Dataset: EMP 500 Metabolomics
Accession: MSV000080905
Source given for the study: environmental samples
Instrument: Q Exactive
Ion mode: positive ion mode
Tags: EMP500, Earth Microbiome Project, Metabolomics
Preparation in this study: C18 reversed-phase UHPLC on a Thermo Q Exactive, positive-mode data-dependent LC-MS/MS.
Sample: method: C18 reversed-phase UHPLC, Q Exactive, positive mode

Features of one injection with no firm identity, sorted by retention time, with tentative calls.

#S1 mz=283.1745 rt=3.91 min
69.0703	76	C5H9+
73.0287	127	C3H5O2+
81.0700	149	C6H9+
89.0597	999	C4H9O2+ from *CCOCCO
93.0700	76	C7H9+
95.0855	143	C7H11+
107.0855	85	C8H11+
109.1011	96	C8H13+
121.1013	86	C9H13+
133.0859	414	C6H13O3+ from *CCOCCOCCO
135.1169	90	C10H15+
177.1127	77	C8H17O4+ from *CCOCCOCCOCCO
239.1485	127	C10H23O6+
251.2003	149
Interpretation: Likely Hexaethylene glycol, OCCOCCOCCOCCOCCOCCO (C12H26O7, [M+H]+). Confidence 0.78.
Structure candidates for C12H26O7 [M+H]+, most likely first: Hexaethylene glycol, OCCOCCOCCOCCOCCOCCO (78%); CC(O)OCCOCCOCCOCCOCCO (4%); something else (18%)

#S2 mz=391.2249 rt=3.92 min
67.0546	510	C5H7+
71.0859	286	C5H11+
79.0544	365	C6H7+
81.0700	677	C6H9+
93.0699	649	C7H9+
95.0856	543	C7H11+
107.0855	387	C8H11+
109.1012	361	C8H13+
121.1012	482	C9H13+
135.1168	537	C10H15+
149.0234	920
149.1326	572	C11H17+
243.2108	327	C18H27+
261.2210	999	C18H29O+
Interpretation: Best ion formula, uncertain: C21H36KO4+. This ion alone may not settle the call. Confidence 0.55.

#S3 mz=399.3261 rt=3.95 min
73.0287	999	C3H5O2+
81.0701	229	C6H9+
89.0598	945
95.0855	262	C7H11+
107.0856	188	C8H11+
109.1013	199	C8H13+
119.0855	162	C9H11+
121.1011	178	C9H13+
133.0860	500
133.1011	138	C10H13+
135.1168	181	C10H15+
147.1167	165	C11H15+
161.1324	175	C12H17+
399.3266	417	precursor
Interpretation: [M+H-H2O]+ of C27H44O3; a weak lead is 3-hydroxy-5-cholestenoic acid, CC(CCCC(C)C1CCC2C3CC=C4CC(O)CCC4(C)C3CCC12C)C(=O)O or something close to it. Class: Steroids and steroid derivatives. Confidence 0.50.
Structure candidates, most likely first: 3-hydroxy-5-cholestenoic acid, CC(CCCC(C)C1CCC2C3CC=C4CC(O)CCC4(C)C3CCC12C)C(=O)O as [M+H-H2O]+ (12%); 3beta,12alpha-Dihydroxy-5beta-cholestan-26-oic acid, CC(CCCC(C)C1CCC2C3CCC4CC(O)CCC4(C)C3CC(O)C12C)C(=O)O as [M+H-2H2O]+ (4%); 3beta,7beta-Dihydroxy-5beta-cholestan-26-oic acid, CC(CCCC(C)C1CCC2C3C(O)CC4CC(O)CCC4(C)C3CCC12C)C(=O)O as [M+H-2H2O]+ (3%); something else (81%)

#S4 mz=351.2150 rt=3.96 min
71.0858	38	C5H11+
81.0700	44	C6H9+
87.0441	93	C4H7O2+
93.0700	51	C7H9+
95.0857	51	C7H11+
99.0803	40	C6H11O+
107.0856	49	C8H11+
109.0649	39	C7H9O+
121.1011	43	C9H13+
123.0805	38	C8H11O+
133.1010	44	C10H13+
291.1949	62	C18H27O3+
333.2051	45	C18H30NaO4+
351.2141	999	precursor
Interpretation: Likely formula C18H32O5 ([M+Na]+, ion C18H32NaO5+). A better scan would help confirm this. Confidence 0.75.

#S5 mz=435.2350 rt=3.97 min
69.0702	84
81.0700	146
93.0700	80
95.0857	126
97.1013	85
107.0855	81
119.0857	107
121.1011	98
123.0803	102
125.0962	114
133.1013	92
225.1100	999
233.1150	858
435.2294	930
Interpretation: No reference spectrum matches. Ranked ion formulas (unconfirmed): C22H36NaO7+ 0.18. By mass alone: 133.1013 C10H13+, 125.0962 C8H13O+, 121.1011 C9H13+, 119.0857 C9H11+, 107.0855 C8H11+, 97.1013 C7H13+, 95.0857 C7H11+, 93.0700 C7H9+, 81.0700 C6H9+, 69.0702 C5H9+.

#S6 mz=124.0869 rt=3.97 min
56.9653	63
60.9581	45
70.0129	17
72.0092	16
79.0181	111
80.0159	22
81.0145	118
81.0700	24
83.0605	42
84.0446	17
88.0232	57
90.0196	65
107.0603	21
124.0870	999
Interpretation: Best ion formula, uncertain: C6H10N3+.

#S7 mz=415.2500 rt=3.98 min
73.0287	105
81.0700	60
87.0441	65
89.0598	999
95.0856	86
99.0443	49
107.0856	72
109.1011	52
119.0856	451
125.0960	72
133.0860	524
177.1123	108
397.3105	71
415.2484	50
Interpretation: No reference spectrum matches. Ranked ion formulas (unconfirmed): C22H39O5S+ 0.59. If right, neutral C22H38O5S, [M+H]+. If C22H39O5S+: fragment formulas: 125.0960 C8H13O+, 119.0856 C9H11+, 109.1011 C8H13+, 107.0856 C8H11+, 99.0443 C5H7O2+, 95.0856 C7H11+, 87.0441 C4H7O2+, 81.0700 C6H9+, 73.0287 C3H5O2+.

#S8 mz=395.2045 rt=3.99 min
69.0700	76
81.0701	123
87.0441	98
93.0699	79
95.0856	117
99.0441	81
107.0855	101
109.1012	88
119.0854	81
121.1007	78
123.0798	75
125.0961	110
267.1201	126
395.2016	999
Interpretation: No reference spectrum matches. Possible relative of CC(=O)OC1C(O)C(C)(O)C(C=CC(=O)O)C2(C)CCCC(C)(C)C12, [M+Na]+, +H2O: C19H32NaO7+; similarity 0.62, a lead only. Ranked ion formulas (unconfirmed): C19H32NaO7+ 0.10. By mass alone: 121.1007 C9H13+, 119.0854 C9H11+, 109.1012 C8H13+, 107.0855 C8H11+, 95.0856 C7H11+, 93.0699 C7H9+, 87.0441 C4H7O2+, 81.0701 C6H9+, 69.0700 C5H9+.

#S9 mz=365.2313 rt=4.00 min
67.0546	78	C5H7+
81.0701	98	C6H9+
95.0854	76	C7H11+
107.0855	96	C8H11+
109.1014	131	C8H13+
165.0911	178	C10H13O2+
193.1225	169	C12H17O2+
195.0998	95
225.1101	311
237.1099	212
249.1096	157
249.1457	88
291.1951	150	C18H27O3+
365.2321	999	precursor
Interpretation: Composition C21H33O5+; not identified further. A better scan would help confirm this. Confidence 0.97.

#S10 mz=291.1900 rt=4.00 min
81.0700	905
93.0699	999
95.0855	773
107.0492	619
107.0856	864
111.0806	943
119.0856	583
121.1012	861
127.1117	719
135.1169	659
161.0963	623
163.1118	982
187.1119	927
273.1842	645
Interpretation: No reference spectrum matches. Ranked ion formulas (unconfirmed): C13H27N2O5+ 0.10. By mass alone: 135.1169 C10H15+, 121.1012 C9H13+, 119.0856 C9H11+, 111.0806 C7H11O+, 107.0856 C8H11+, 95.0855 C7H11+, 93.0699 C7H9+, 81.0700 C6H9+.

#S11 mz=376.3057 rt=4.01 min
67.0546	291	C5H7+
71.0495	453	C4H7O+
81.0701	268	C6H9+
95.0855	148	C7H11+
97.1012	204	C7H13+
99.0805	196	C6H11O+
109.1012	486	C8H13+
125.0961	310	C8H13O+
155.1067	445	C9H15O2+
173.1174	999	C9H17O3+
187.1329	658	C10H19O3+
203.1277	224	C10H19O4+
241.1786	172
277.2157	203	C18H29O2+
Interpretation: Likely formula C20H38O5 ([M+NH4]+, ion C20H42NO5+). Class: Fatty Acyls. Confidence 0.90.

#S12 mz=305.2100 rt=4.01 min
57.0340	626	C3H5O+
81.0700	395	C6H9+
105.0335	883	C7H5O+
107.0856	375	C8H11+
119.0856	443	C9H11+
125.0963	470	C8H13O+
145.1014	372	C11H13+
147.0804	402	C10H11O+
150.9842	931
212.9847	796
239.0003	757
265.0157	609
273.1847	807	C18H25O2+
283.0259	999
Interpretation: Composition C19H29O3+; not identified further. A better scan would help confirm this. Confidence 0.94.

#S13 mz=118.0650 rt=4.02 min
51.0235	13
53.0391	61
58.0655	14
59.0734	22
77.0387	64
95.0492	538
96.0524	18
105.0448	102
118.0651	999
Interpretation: Best ion formula, uncertain: C8H8N+.

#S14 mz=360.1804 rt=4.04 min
60.0449	154	C2H6NO+
88.0394	48	C3H6NO2+
95.0856	45	C7H11+
97.1012	37
105.0336	125	C7H5O+
106.0500	361	C3H8NO3+
125.0960	54	C8H13O+
141.0912	38
149.0599	999	C9H9O2+
150.0632	164
203.1277	185	C10H19O4+
Interpretation: Best ion formula, uncertain: C20H26NO5+. Confidence 0.53.

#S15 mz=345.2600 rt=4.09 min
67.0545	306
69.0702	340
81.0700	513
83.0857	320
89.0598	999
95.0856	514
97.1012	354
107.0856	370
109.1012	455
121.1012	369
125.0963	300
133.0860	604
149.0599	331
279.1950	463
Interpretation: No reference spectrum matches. No confident formula. By mass alone: 125.0963 C8H13O+, 121.1012 C9H13+, 109.1012 C8H13+, 107.0856 C8H11+, 97.1012 C7H13+, 95.0856 C7H11+, 89.0598 C4H9O2+, 83.0857 C6H11+, 81.0700 C6H9+, 69.0702 C5H9+, 67.0545 C5H7+.

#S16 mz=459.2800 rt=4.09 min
73.0287	129	C3H5O2+
81.0701	77	C6H9+
83.0857	50	C6H11+
87.0440	70	C4H7O2+
89.0598	999	C4H9O2+
93.0700	55	C7H9+
95.0856	109	C7H11+
107.0856	75	C8H11+
109.1011	59	C8H13+
119.0855	53	C9H11+
121.1012	58	C9H13+
125.0961	79	C8H13O+
133.0860	527	C6H13O3+
177.1123	99	C8H17O4+
Interpretation: [M+H]+ of C20H42O11; best candidate, uncertain: decaethylene glycol, OCCOCCOCCOCCOCCOCCOCCOCCOCCOCCO. Class: Organooxygen compounds. Confidence 0.61.
Structure candidates for C20H42O11 [M+H]+, most likely first: decaethylene glycol, OCCOCCOCCOCCOCCOCCOCCOCCOCCOCCO (61%); something else (39%)

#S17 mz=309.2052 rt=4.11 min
81.0700	107	C6H9+
95.0855	65	C7H11+
107.0855	55	C8H11+
111.0440	142	C6H7O2+
121.1011	56	C9H13+
135.1168	67	C10H15+
137.0597	999	C8H9O2+
147.1168	65	C11H15+
161.0962	59	C11H13O+
203.1795	85	C15H23+
231.1743	123	C16H23O+
249.1848	126	C16H25O2+
277.1795	523	C17H25O3+
295.1897	176	C17H27O4+
Interpretation: Likely formula C18H28O4 ([M+H]+, ion C18H29O4+). Confidence 0.80.

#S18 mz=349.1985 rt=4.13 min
57.0705	24	C4H9+
69.0704	28	C5H9+
71.0859	29	C5H11+
81.0700	31	C6H9+
83.0857	18	C6H11+
93.0701	27	C7H9+
95.0858	33	C7H11+
97.1014	23	C7H13+
107.0857	21	C8H11+
109.0647	18	C7H9O+
109.1015	19	C8H13+
135.0805	18	C9H11O+
225.1098	162	C10H18NaO4+
349.1973	999	precursor
Interpretation: Best ion formula, uncertain: C18H30NaO5+. Confidence 0.66.

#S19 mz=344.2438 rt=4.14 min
81.0700	188	C6H9+
89.0597	335
95.0855	114	C7H11+
97.1012	192	C7H13+
107.0856	126	C8H11+
125.0961	944	C8H13O+
133.0859	206
135.0804	95	C9H11O+
137.0598	150	C8H9O2+
153.0910	101	C9H13O2+
203.1277	999	C10H19O4+
277.1796	270	C17H25O3+
295.1902	104	C17H27O4+
327.2005	90
Interpretation: Best ion formula, uncertain: C18H34NO5+. A better scan would help confirm this. Confidence 0.68.

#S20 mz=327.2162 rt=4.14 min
69.0702	244	C5H9+
73.0287	194	C3H5O2+
81.0700	303	C6H9+
83.0856	233	C6H11+
89.0597	999
95.0855	280	C7H11+
97.1012	352	C7H13+
107.0855	254	C8H11+
109.1011	230	C8H13+
121.1011	200	C9H13+
125.0961	599	C8H13O+
133.0859	505
203.1277	423	C10H19O4+
277.2156	215
Interpretation: Best ion formula, uncertain: C18H31O5+. Confidence 0.59.

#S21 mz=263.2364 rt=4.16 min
57.0703	301	C4H9+
67.0545	510	C5H7+
71.0859	391	C5H11+
81.0701	751	C6H9+
87.0441	999
93.0698	350	C7H9+
95.0855	724	C7H11+
105.0699	289	C8H9+
109.1013	453	C8H13+
121.1008	352	C9H13+
123.1168	285	C9H15+
133.1012	297	C10H13+
245.2265	361	C18H29+
263.2372	518	precursor
Interpretation: Composition C18H31O+; not identified further. Class: Fatty Acyls. Confidence 1.00.

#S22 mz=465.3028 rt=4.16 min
81.0700	693	C6H9+
95.0855	819	C7H11+
107.0854	409	C8H11+
109.1012	602	C8H13+
121.1013	448	C9H13+
133.1012	332	C10H13+
135.1166	386	C10H15+
147.1169	385	C11H15+
149.0596	623	C9H9O2+
149.1324	326	C11H17+
161.1327	337	C12H17+
203.1795	321	C15H23+
215.1794	495	C16H23+
465.3016	999	precursor
Interpretation: Likely formula C27H48O6S ([M+H-2H2O]+, ion C27H45O4S+). Class: Steroids and steroid derivatives. Confidence 0.86.
Structure candidates, most likely first: CC(CCCC(C)C1CCC2C3C(O)CC4CC(O)CCC4(C)C3CCC12C)COS(=O)(=O)O as [M+H-2H2O]+ (in silico) (10%); CC(C)=CCCC(C)C1CCC2C3CC=C4CC(OS(=O)(=O)O)CCC4(C)C3CCC12C as [M+H]+ (7%); CC(C)C(CCC(C)C1CCC2C3C(O)CC4CC(O)CCC4(C)C3CCC12C)OS(=O)(=O)O as [M+H-2H2O]+ (5%); something else (78%)

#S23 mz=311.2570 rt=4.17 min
57.0703	449	C4H9+
67.0545	529	C5H7+
69.0702	285	C5H9+
73.0286	343	C3H5O2+
81.0700	749	C6H9+
83.0856	290	C6H11+
89.0597	358
95.0855	750	C7H11+
107.0855	317	C8H11+
109.1011	450	C8H13+
121.1011	320	C9H13+
135.1167	338	C10H15+
279.2312	540	C18H31O2+
293.2105	999
Interpretation: Composition C19H35O3+; not identified further. Confidence 1.00.

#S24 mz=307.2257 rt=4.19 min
67.0545	478	C5H7+
71.0858	498	C5H11+
79.0544	426	C6H7+
81.0700	817	C6H9+
95.0855	540	C7H11+
99.0805	382	C6H11O+
107.0855	617	C8H11+
109.1013	408	C8H13+
123.0804	380	C8H11O+
125.0961	450	C8H13O+
149.0961	458	C10H13O+
192.1382	999
275.2002	801	C18H27O2+
290.2111	413
Interpretation: Composition C19H31O3+; not identified further. Confidence 1.00.

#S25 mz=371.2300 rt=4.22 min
73.0286	185	C3H5O2+
81.0700	69	C6H9+
83.0858	44	C6H11+
87.0441	60	C4H7O2+
89.0597	999	C4H9O2+
93.0700	61	C7H9+
95.0855	75	C7H11+
107.0855	73	C8H11+
109.1012	78	C8H13+
121.1010	46	C9H13+
125.0959	44	C8H13O+
133.0859	506	C6H13O3+
177.1123	104	C8H17O4+
327.2013	57	C14H31O8+
Interpretation: Likely Octaethylene glycol, OCCOCCOCCOCCOCCOCCOCCOCCO or a close isomer (C16H34O9, [M+H]+). Confidence 0.73.
Structure candidates for C16H34O9 [M+H]+, most likely first: Octaethylene glycol, OCCOCCOCCOCCOCCOCCOCCOCCO (44%); something else (56%)

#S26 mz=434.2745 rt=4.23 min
83.0856	83	C6H11+
89.0598	135	C4H9O2+
95.0857	87	C7H11+
97.1012	215	C7H13+
107.0855	154	C8H11+
109.1011	117	C8H13+
121.1011	93	C9H13+
125.0961	418	C8H13O+
133.0858	99	C6H13O3+
135.0803	109	C9H11O+
153.0911	104	C9H13O2+
173.1177	199	C9H17O3+
187.1333	232	C10H19O3+
203.1278	999	C10H19O4+
Interpretation: Best ion formula, uncertain: C21H40NO8+. Confidence 0.63.

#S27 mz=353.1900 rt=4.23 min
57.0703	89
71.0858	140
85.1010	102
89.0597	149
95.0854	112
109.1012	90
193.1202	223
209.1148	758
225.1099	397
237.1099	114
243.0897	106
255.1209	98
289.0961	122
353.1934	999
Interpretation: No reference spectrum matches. No confident formula. By mass alone: 109.1012 C8H13+, 95.0854 C7H11+, 89.0597 C4H9O2+, 85.1010 C6H13+, 71.0858 C5H11+, 57.0703 C4H9+.

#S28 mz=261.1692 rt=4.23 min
57.0703	200	C4H9+
61.0288	165	C2H5O2+
71.0130	170	C3H3O2+
89.0234	444	C3H5O3+
103.0390	999	C4H7O3+
145.0859	72	C7H13O3+
159.1016	34
Interpretation: Likely formula C13H24O5 ([M+H]+, ion C13H25O5+). Confidence 0.83.

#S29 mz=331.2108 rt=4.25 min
71.0858	74	C5H11+
83.0856	87	C6H11+
97.1012	296	C7H13+
99.0804	65	C6H11O+
105.0335	82	C7H5O+
107.0855	119	C8H11+
109.1012	75	C8H13+
125.0961	399	C8H13O+
135.0804	87	C9H11O+
149.0598	999	C9H9O2+
153.0910	82	C9H13O2+
173.1173	72	C9H17O3+
189.1121	77	C9H17O4+
203.1277	443
Interpretation: Best ion formula, uncertain: C13H27N6O4+. The call may need more than this one scan. Confidence 0.53.
